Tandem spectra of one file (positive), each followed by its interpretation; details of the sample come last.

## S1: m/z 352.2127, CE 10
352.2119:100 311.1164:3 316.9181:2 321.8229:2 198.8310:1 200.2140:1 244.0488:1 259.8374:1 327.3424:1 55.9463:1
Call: Composition C19H30NO5+; not identified further. This scan alone may not settle the call.

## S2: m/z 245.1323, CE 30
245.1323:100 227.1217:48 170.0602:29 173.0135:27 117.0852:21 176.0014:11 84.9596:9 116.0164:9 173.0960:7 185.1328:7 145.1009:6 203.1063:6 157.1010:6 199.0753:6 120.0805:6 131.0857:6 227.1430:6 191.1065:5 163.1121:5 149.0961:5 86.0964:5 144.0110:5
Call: Losses from the precursor: H2O to 227.1217. Fragments with one fitting formula: 86.0964 C5H12N+.

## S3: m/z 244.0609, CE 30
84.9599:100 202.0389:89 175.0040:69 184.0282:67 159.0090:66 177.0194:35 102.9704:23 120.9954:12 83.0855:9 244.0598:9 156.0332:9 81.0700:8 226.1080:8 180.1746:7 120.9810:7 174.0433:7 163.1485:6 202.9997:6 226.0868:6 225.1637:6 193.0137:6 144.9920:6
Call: Probably not a sample metabolite as such: calcium adduct ion, CaC8H13N4ONa+. Confidence 0.72.

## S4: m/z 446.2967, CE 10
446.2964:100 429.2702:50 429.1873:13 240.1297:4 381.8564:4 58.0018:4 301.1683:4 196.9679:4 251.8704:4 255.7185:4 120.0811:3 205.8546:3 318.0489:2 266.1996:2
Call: C19H44NO10+; most likely C19H40O10 as [M+NH4]+. No structure assigned. This scan alone may not settle the call. Confidence 0.90.
Assigned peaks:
446.2964 C19H44NO10+ (precursor)
429.2702 C19H41O10+ (loss of NH3)
Ranked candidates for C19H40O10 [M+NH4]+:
0.42 nonaethylene glycol monomethyl ether, COCCOCCOCCOCCOCCOCCOCCOCCOCCO
0.58 none of these

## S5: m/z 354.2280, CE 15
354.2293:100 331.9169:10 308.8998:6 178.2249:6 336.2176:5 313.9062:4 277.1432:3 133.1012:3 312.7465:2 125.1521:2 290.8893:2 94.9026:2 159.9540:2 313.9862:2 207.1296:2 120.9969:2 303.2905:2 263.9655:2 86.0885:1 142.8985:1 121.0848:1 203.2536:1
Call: Composition C19H32NO5+; not identified further. This scan alone may not settle the call.

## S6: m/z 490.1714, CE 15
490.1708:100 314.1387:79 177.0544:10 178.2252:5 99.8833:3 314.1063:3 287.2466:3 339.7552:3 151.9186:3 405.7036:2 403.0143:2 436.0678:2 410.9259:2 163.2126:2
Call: Losses from the precursor: C6H8O6 to 314.1387. Candidate ion formulas, none certain: C24H28NO10+, score 0.54. If C24H28NO10+: main product ions: 314.1387 C18H20NO4+, 177.0544 C10H9O3+.

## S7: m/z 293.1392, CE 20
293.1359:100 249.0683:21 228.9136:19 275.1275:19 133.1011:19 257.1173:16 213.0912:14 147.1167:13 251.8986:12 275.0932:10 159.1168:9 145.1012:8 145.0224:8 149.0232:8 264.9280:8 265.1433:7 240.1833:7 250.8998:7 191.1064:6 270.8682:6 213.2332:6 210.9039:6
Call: Losses from the precursor: CO to 265.1433, 2 H2O to 257.1173. Fragments with one fitting formula: 159.1168 C12H15+, 149.0232 C8H5O3+, 147.1167 C11H15+, 145.1012 C11H13+, 133.1011 C10H13+.

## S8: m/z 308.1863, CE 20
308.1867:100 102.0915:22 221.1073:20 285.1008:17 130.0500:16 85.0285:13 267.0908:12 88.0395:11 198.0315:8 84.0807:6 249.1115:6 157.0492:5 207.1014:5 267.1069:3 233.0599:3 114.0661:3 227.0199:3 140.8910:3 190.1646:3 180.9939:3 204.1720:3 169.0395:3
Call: Ion formula probably C17H26NO4+.

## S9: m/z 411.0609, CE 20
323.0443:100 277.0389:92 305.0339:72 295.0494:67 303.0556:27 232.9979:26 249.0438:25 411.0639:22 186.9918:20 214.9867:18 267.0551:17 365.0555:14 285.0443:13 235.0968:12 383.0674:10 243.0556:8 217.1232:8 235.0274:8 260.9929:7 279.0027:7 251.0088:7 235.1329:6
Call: Likely metal adduct ion. Confidence 0.68.

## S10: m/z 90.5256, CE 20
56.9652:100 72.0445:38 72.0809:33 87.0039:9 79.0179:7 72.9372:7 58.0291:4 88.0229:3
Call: No confident match or formula.

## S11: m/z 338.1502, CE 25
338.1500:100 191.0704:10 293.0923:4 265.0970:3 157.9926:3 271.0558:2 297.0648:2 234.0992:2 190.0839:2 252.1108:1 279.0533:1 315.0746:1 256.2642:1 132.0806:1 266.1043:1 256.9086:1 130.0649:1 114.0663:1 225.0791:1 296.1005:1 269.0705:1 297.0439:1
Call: C19H20N3O3+; most likely C19H19N3O3 as [M+H]+. No structure assigned. Confidence 0.86.
Assigned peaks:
338.1500 C19H20N3O3+ (precursor)
293.0923 C17H13N2O3+ (loss of C2H7N)
265.0970 C16H13N2O2+ (loss of C3H7NO)
191.0704 C11H11O3+
132.0806 C9H10N+
130.0649 C9H8N+
114.0663 C4H8N3O+
Ranked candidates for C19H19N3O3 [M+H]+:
0.07 Zolpidem carboxylic acid, Cc1ccc2nc(-c3ccc(C(=O)O)cc3)c(CC(=O)N(C)C)n2c1
0.03 Cc1cccc(-c2nc3ccc(C(=O)O)cn3c2CC(=O)N(C)C)c1 (in silico)
0.90 none of these

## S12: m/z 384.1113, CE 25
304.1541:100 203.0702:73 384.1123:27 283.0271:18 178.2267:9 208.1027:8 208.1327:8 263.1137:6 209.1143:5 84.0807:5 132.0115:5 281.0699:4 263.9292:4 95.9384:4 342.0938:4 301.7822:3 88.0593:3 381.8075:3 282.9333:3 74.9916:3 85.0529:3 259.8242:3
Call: Losses from the precursor: SO3 to 304.1541. Candidate ion formulas, none certain: C17H22NO7S+, score 0.25.

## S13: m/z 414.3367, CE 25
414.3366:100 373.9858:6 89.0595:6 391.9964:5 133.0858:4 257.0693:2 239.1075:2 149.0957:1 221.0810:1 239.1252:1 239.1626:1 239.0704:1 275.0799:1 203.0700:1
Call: Fragments with one fitting formula: 133.0858 C6H13O3+, 89.0595 C4H9O2+.

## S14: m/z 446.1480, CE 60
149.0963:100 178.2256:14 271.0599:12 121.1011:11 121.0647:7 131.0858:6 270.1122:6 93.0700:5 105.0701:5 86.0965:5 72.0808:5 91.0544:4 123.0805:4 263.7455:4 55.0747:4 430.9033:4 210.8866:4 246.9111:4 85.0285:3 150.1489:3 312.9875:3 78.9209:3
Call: Candidate ion formulas, none certain: C21H25N3O6P+, score 0.54; C19H28NO9S+, score 0.08. Top candidate: [M+H]+ of C21H24N3O6P. If C21H25N3O6P+: peaks explained: 270.1122 C16H16NO3+, 149.0963 C10H13O+, 131.0858 C10H11+, 123.0805 C8H11O+, 121.1011 C9H13+, 121.0647 C8H9O+, 105.0701 C8H9+, 93.0700 C7H9+, 91.0544 C7H7+, 86.0965 C5H12N+, 72.0808 C4H10N+.

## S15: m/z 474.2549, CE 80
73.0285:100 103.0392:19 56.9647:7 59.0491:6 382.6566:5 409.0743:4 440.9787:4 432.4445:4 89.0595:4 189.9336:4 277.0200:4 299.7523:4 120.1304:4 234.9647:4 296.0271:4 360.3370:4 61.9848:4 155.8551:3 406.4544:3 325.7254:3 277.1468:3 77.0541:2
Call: Ion formula probably C19H40NO12+. Confidence 0.57.
Assigned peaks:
103.0392 C4H7O3+
89.0595 C4H9O2+
73.0285 C3H5O2+
59.0491 C3H7O+
Ranked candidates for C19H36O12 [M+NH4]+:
0.10 COC(=O)COCCOCCOCCOCCOCCOCCOCCOCC(=O)O
0.04 COC1C(COCCCO)OC(OC2C(COCCCO)OCC(O)C2O)C(O)C1O
0.86 none of these

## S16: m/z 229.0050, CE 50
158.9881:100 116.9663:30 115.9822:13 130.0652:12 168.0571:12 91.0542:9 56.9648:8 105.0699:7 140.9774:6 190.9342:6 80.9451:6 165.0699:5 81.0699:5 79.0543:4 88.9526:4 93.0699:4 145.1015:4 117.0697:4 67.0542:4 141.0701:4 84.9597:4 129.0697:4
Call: Not annotated.

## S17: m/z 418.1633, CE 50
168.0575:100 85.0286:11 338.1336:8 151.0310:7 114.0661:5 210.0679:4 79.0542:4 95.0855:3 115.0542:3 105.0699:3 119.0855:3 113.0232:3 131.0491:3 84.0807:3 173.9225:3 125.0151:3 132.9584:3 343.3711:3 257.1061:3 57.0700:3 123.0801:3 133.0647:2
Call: C19H29ClNO7+; most likely C19H28ClNO7 as [M+H]+. No structure assigned. Class: Organooxygen compounds. Confidence 0.81.
Assigned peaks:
210.0679 C11H13ClNO+
168.0575 C9H11ClN+
151.0310 C9H8Cl+
85.0286 C4H5O2+
79.0542 C6H7+
Ranked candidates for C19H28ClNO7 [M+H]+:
0.38 CC(NC(C)(C)C)C(OC1OC(C(=O)O)C(O)C(O)C1O)c1cccc(Cl)c1
0.13 CC(C(O)c1cccc(Cl)c1)N(C1OC(C(=O)O)C(O)C(O)C1O)C(C)(C)C
0.49 none of these

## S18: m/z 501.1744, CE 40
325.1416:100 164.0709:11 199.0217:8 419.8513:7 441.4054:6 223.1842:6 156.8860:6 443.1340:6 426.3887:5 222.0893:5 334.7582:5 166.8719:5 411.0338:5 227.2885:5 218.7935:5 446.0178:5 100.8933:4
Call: Losses from the precursor: C6H8O6 to 325.1416.

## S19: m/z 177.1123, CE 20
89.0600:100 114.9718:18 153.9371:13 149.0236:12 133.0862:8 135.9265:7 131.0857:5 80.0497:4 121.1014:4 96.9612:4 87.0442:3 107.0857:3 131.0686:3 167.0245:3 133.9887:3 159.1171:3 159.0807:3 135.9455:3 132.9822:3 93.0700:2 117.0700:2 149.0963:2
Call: Possibly a dimer of the ion at 89.0600. Fragments with one fitting formula: 133.0862 C6H13O3+, 89.0600 C4H9O2+. Candidate ion formulas, none certain: C8H17O4+, score 0.15.

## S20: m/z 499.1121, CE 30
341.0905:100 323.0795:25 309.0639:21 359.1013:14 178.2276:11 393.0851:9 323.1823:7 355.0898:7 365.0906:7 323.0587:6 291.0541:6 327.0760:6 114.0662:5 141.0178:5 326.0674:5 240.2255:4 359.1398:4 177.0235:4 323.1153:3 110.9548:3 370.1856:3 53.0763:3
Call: Losses from the precursor: C6H8O6 to 323.0795. Fragments with one fitting formula: 114.0662 C4H8N3O+.

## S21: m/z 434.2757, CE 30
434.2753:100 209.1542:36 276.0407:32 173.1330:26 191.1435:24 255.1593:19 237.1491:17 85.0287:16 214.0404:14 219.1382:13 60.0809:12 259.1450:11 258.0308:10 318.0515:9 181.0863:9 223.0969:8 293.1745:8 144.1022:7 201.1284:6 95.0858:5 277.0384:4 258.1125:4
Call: Fragments with one fitting formula: 173.1330 C13H17+, 144.1022 C7H14NO2+, 95.0858 C7H11+, 85.0287 C4H5O2+, 60.0809 C3H10N+.

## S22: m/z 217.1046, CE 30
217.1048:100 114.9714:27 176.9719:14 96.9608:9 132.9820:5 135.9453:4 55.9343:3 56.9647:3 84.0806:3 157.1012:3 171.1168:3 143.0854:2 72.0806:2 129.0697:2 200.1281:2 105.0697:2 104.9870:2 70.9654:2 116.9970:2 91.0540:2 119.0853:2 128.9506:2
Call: Fragments with one fitting formula: 171.1168 C13H15+, 157.1012 C12H13+, 143.0854 C11H11+, 129.0697 C10H9+, 119.0853 C9H11+, 105.0697 C8H9+, 91.0540 C7H7+, 84.0806 C5H10N+, 72.0806 C4H10N+.

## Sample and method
Species named by the depositors: Homo sapiens
Dataset: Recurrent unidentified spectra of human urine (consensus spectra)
